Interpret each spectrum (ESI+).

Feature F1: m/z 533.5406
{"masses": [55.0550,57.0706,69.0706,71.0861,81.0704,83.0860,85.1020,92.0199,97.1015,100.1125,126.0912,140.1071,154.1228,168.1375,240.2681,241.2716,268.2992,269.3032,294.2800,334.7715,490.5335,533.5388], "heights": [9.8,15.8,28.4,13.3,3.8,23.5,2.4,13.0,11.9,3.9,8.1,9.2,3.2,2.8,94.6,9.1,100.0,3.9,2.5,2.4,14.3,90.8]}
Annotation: Low-mass fragments fit 140.1071 C8H14NO+, 126.0912 C7H12NO+, 97.1015 C7H13+, 83.0860 C6H11+, 71.0861 C5H11+, 69.0706 C5H9+. No formula scored well. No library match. It comes off at 1036 s.

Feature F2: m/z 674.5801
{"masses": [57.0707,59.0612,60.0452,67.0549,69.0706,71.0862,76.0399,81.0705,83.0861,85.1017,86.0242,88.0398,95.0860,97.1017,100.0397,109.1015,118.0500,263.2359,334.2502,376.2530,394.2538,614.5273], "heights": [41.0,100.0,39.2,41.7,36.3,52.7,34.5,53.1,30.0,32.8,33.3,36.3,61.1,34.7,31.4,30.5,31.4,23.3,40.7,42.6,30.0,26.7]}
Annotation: Low-mass fragments fit 118.0500 C4H8NO3+, 109.1015 C8H13+, 100.0397 C4H6NO2+, 97.1017 C7H13+, 95.0860 C7H11+, 88.0398 C3H6NO2+, 86.0242 C3H4NO2+, 85.1017 C6H13+, 83.0861 C6H11+, 81.0705 C6H9+, 76.0399 C2H6NO2+, 71.0862 C5H11+, 69.0706 C5H9+, 67.0549 C5H7+. No formula scored well. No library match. It comes off at 979 s.

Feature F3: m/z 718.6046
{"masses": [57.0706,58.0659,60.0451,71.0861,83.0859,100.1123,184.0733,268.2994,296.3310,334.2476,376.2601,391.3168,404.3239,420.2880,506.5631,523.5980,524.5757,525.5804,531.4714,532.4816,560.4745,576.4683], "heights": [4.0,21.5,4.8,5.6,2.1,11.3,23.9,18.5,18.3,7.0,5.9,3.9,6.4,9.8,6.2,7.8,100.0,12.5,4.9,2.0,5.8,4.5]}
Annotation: Low-mass fragments fit 100.1123 C6H14N+, 71.0861 C5H11+. No formula scored well. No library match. It comes off at 937 s.

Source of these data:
Species: Homo sapiens
Acquired on: Q-Exactive MS
Study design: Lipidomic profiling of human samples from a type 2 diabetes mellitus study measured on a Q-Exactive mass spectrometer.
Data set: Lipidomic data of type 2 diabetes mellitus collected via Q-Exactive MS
Tags: metabolomics
MassIVE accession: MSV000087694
